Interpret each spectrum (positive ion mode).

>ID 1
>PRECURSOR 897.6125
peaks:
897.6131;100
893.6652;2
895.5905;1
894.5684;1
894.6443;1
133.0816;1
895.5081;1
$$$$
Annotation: Tentative composition C44H90NaO16+. Another ion of the same compound would help confirm this. tR 6.8 min.

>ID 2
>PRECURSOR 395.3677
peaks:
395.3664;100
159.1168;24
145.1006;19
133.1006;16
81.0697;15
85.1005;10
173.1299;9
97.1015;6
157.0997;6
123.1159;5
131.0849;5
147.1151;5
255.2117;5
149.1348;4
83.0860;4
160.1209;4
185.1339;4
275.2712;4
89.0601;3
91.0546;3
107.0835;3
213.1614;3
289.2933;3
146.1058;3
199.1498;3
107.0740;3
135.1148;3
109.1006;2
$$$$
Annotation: Tentative composition C29H47+. Likely class: Steroids and steroid derivatives. tR 6.9 min.
Fragment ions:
  81.0697 C6H9+
  83.0860 C6H11+
  85.1005 C6H13+
  91.0546 C7H7+
  97.1015 C7H13+
  109.1006 C8H13+
  123.1159 C9H15+
  131.0849 C10H11+
  133.1006 C10H13+
  145.1006 C11H13+
  159.1168 C12H15+
  395.3664 precursor
Ranked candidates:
  Ikshusterol, CCC(CCC(C)C1CCC2C3C(O)C=C4CC(O)CCC4(C)C3CCC12C)C(C)C as [M+H-2H2O]+ 19%
  Stigmast-4-ene-3,6-diol, CCC(CCC(C)C1CCC2C3CC(O)C4=CC(O)CCC4(C)C3CCC12C)C(C)C as [M+H-2H2O]+ 4%
  CCC(CCC(C)C1CCC2C3C=CC4=CC=CCC4(C)C3CCC12C)C(C)C as [M+H]+ 4%
  other 73%

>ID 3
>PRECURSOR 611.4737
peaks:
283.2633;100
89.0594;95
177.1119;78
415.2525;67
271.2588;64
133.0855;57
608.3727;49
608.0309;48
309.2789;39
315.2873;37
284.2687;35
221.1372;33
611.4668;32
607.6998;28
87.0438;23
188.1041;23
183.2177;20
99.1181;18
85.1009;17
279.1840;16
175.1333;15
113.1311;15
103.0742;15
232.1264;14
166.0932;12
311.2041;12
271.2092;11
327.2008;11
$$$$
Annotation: Ion C32H67O10+, likely [M+H]+ of C32H66O10; structure open. This scan alone may not settle the call. tR 6.9 min.
Fragment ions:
  85.1009 C6H13+
  87.0438 C4H7O2+
  89.0594 C4H9O2+
  103.0742 C5H11O2+
  133.0855 C6H13O3+
  175.1333 C9H19O3+
  177.1119 C8H17O4+
  221.1372 C10H21O5+
  283.2633 C18H35O2+
  309.2789 C20H37O2+
  315.2873 C19H39O3+
  327.2008 C14H31O8+
  415.2525 C18H39O10+
  611.4668 precursor
Ranked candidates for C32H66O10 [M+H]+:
  CCCCCCCCCCCCCCOCCOCCOCCOCCOCCOCCOCCOCCOCCO 15%
  other 85%

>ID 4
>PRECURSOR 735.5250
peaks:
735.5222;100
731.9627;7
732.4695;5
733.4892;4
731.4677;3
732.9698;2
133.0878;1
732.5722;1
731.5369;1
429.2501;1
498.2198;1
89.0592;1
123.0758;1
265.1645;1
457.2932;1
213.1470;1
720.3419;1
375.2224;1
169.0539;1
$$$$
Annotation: Tentative composition C37H76NaO12+. Another ion of the same compound would help confirm this. tR 6.8 min.

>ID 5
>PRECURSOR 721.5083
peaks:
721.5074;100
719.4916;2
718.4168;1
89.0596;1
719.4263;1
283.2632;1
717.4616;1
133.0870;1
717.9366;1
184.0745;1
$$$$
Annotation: Tentative composition C36H74NaO12+. Another ion of the same compound would help confirm this. tR 6.9 min.

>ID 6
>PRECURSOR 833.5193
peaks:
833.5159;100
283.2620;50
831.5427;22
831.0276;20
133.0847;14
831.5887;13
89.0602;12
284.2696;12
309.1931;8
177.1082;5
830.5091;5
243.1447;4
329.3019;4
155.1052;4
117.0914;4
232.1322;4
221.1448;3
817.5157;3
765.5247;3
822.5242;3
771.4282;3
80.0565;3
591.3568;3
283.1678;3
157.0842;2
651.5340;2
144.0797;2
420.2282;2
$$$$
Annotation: Low-mass fragments fit 117.0914 C6H13O2+, 89.0602 C4H9O2+. Commonly read as 89.0602 (polyethylene glycol unit), though other structures fit. tR 7.0 min.

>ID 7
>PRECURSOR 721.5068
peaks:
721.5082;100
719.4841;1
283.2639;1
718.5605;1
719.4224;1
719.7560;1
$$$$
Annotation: Tentative composition C36H74NaO12+. Another ion of the same compound would help confirm this. tR 6.9 min.

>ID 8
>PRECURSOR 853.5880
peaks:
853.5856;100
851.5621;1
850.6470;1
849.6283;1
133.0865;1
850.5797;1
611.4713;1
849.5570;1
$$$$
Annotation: Tentative composition C42H86NaO15+. Another ion of the same compound would help confirm this. tR 6.8 min.

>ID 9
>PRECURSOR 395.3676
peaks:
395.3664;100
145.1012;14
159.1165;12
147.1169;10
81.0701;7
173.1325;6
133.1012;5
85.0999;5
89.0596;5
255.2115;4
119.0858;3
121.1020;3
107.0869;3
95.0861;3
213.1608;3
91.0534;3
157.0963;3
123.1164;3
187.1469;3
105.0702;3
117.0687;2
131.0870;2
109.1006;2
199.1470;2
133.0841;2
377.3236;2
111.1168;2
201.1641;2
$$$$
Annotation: Tentative composition C29H47+. Likely class: Steroids and steroid derivatives. tR 6.9 min.
Fragment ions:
  81.0701 C6H9+
  91.0534 C7H7+
  95.0861 C7H11+
  105.0702 C8H9+
  109.1006 C8H13+
  111.1168 C8H15+
  117.0687 C9H9+
  119.0858 C9H11+
  123.1164 C9H15+
  133.1012 C10H13+
  145.1012 C11H13+
  147.1169 C11H15+
  159.1165 C12H15+
  173.1325 C13H17+
  187.1469 C14H19+
  199.1470 C15H19+
  201.1641 C15H21+
  395.3664 precursor
Ranked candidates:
  Ikshusterol, CCC(CCC(C)C1CCC2C3C(O)C=C4CC(O)CCC4(C)C3CCC12C)C(C)C as [M+H-2H2O]+ 19%
  Stigmast-4-ene-3,6-diol, CCC(CCC(C)C1CCC2C3CC(O)C4=CC(O)CCC4(C)C3CCC12C)C(C)C as [M+H-2H2O]+ 4%
  CCC(CCC(C)C1CCC2C3C=CC4=CC=CCC4(C)C3CCC12C)C(C)C as [M+H]+ 4%
  other 73%

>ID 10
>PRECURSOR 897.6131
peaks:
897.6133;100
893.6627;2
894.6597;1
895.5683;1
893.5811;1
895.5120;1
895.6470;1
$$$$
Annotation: Tentative composition C44H90NaO16+. Another ion of the same compound would help confirm this. tR 6.8 min.

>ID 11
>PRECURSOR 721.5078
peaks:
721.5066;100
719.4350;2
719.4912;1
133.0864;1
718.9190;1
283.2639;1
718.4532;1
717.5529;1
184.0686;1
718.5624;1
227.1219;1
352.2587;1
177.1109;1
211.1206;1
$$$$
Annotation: Tentative composition C36H74NaO12+. Another ion of the same compound would help confirm this. tR 6.8 min.

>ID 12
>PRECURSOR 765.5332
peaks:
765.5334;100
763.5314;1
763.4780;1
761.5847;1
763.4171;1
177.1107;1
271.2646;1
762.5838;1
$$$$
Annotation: Tentative composition C38H78NaO13+. Another ion of the same compound would help confirm this. tR 6.9 min.

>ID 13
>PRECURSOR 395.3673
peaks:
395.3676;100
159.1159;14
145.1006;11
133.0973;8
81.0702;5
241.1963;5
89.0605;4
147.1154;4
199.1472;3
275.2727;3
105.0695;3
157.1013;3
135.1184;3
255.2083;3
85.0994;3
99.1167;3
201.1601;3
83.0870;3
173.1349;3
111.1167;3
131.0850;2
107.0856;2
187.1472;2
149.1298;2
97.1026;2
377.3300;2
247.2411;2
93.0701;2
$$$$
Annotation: Ion C29H47+, likely [M+H-2H2O]+ of C29H50O2; structure open. tR 6.9 min.

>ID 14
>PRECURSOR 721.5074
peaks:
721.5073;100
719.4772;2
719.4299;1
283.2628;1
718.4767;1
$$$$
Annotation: Tentative composition C36H74NaO12+. Another ion of the same compound would help confirm this. tR 6.9 min.

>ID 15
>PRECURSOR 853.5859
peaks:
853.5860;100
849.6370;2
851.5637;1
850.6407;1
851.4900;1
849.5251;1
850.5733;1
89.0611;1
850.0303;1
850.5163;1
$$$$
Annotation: Tentative composition C42H86NaO15+. Another ion of the same compound would help confirm this. tR 6.8 min.

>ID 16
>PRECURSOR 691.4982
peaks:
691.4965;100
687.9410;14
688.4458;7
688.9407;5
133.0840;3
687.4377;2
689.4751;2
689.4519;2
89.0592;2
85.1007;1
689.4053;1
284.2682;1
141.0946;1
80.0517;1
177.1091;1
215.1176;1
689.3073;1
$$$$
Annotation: Low-mass fragments fit 89.0592 C4H9O2+, 85.1007 C6H13+. tR 6.8 min.

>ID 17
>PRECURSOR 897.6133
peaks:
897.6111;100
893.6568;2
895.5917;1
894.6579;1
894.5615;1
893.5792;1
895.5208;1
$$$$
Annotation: Tentative composition C44H90NaO16+. Another ion of the same compound would help confirm this. tR 6.8 min.

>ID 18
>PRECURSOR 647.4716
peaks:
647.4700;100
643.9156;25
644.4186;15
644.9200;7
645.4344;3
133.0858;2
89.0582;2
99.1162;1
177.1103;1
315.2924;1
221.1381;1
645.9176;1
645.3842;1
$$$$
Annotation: Low-mass fragments fit 133.0858 C6H13O3+, 99.1162 C7H15+. tR 6.8 min.

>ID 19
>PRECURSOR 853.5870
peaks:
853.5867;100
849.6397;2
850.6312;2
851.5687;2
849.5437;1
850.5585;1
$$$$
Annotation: Tentative composition C42H86NaO15+. Another ion of the same compound would help confirm this. tR 6.8 min.
